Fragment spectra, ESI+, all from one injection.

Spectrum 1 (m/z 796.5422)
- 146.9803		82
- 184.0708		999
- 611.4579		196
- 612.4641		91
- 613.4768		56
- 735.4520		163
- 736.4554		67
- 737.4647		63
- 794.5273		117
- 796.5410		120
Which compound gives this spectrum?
Tentative composition C42H80NNaO9P+. (p = 0.64). Observed at 9.1 min.
Peak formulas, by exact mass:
  m/z 146.9803 C2H5NaO4P+
  m/z 611.4579 C39H64O3P+
  m/z 796.5410 C42H80NNaO9P+ (precursor)

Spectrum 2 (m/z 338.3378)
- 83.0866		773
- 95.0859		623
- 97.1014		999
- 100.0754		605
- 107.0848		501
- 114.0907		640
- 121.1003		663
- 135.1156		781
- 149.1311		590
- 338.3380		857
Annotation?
Low-mass fragments fit 97.1014 C7H13+, 95.0859 C7H11+, 83.0866 C6H11+. Observed at 9.2 min.

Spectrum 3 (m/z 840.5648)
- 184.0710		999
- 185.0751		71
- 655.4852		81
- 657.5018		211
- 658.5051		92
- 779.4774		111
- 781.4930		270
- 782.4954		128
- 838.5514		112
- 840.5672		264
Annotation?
Tentative composition C44H84NNaO10P+. Another ion of the same compound would help confirm this. (p = 0.56). Observed at 9.2 min.
Peak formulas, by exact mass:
  m/z 781.4930 C41H75NaO10P+ loss of C3H9N
  m/z 840.5672 C44H84NNaO10P+ (precursor)

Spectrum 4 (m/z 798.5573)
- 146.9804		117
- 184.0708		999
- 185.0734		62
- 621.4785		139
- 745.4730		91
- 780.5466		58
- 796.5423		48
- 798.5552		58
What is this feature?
Tentative composition C44H81NO9P+. This scan alone may not settle the call. Observed at 9.2 min.

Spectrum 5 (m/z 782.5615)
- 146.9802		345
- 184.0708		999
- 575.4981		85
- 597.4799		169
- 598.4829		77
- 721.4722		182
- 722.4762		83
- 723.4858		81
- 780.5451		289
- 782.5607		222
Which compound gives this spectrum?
Tentative composition C44H81NO8P+. Observed at 9.3 min.

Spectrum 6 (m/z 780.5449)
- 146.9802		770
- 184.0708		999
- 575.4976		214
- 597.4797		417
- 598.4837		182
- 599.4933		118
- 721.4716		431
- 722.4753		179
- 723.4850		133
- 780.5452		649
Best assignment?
Precursor loses C3H9N to 721.4716. Observed at 9.3 min.

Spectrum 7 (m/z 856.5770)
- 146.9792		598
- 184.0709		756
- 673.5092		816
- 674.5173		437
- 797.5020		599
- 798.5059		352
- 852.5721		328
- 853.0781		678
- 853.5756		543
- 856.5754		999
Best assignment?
The ion is C48H84NNaO8P+. Likely class: Glycerophospholipids. This scan alone may not settle the call. (p = 0.91). Observed at 9.4 min.
Peak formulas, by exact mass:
  m/z 797.5020 C45H75NaO8P+ loss of C3H9N
  m/z 798.5059 C44H74NNaO8P+ loss of C4H10
  m/z 856.5754 C48H84NNaO8P+ (precursor)

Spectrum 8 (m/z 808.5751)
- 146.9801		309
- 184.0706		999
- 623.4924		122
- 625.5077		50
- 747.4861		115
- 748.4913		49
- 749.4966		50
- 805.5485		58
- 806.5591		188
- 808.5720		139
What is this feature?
Tentative composition C44H84NNaO8P+. Another ion of the same compound would help confirm this. (p = 0.75). Observed at 9.5 min.

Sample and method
Organism or sample type: Mus musculus
Mass spectrometer: impact
Preparation in this study: Tissue extracts analysed by C18 reversed-phase UHPLC on a Bruker maXis Impact, positive polarity LC-MS/MS.
Study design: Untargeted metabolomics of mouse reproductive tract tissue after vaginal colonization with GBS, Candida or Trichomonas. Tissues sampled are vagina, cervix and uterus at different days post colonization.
Run details: method: C18 RP-UHPLC positive maXis Impact; treatment: GBS colonization; material: uterus
MassIVE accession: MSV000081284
